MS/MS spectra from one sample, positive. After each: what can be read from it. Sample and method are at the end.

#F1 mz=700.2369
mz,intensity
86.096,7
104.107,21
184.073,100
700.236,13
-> Fragments with one fitting formula: 104.107 C5H14NO+, 86.096 C5H12N+. Commonly read as 104.107 (choline), though other structures fit. RT 811 s.

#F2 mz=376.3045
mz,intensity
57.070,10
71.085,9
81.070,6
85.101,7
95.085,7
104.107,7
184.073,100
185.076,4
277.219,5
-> Fragments with one fitting formula: 104.107 C5H14NO+, 95.085 C7H11+, 85.101 C6H13+, 81.070 C6H9+, 71.085 C5H11+, 57.070 C4H9+. RT 813 s.

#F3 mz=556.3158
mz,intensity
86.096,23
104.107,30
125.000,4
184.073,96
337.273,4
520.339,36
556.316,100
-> Mass differences fit HCl to 520.339. Fragments with one fitting formula: 104.107 C5H14NO+, 86.096 C5H12N+. Commonly read as 104.107 (choline), though other structures fit. RT 814 s.

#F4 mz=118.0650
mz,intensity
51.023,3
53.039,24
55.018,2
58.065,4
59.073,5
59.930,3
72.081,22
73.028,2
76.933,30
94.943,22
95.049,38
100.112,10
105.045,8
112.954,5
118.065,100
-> The ion is C8H8N+. RT 812 s.

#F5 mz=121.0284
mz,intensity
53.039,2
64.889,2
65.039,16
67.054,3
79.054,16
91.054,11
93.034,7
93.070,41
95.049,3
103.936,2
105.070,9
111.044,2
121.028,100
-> The ion is C7H5O2+. RT 812 s.

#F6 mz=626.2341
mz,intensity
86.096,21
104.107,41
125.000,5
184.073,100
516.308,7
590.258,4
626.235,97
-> Fragments with one fitting formula: 104.107 C5H14NO+, 86.096 C5H12N+. Commonly read as 104.107 (choline), though other structures fit. RT 814 s.

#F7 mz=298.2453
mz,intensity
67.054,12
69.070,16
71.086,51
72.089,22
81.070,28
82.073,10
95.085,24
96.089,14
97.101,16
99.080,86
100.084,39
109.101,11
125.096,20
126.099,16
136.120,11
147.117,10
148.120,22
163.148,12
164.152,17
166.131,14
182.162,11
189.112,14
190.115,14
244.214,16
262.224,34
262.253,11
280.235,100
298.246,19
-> The ion is C18H33O3+. The selected precursor is its M+1 isotope peak. RT 813 s.

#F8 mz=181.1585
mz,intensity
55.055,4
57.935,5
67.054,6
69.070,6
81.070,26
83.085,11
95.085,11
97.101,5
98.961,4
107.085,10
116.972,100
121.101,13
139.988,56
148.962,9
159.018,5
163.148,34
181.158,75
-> The ion is C12H21O+. RT 811 s.

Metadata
Sample origin: Homo sapiens
Material: plasma
Method: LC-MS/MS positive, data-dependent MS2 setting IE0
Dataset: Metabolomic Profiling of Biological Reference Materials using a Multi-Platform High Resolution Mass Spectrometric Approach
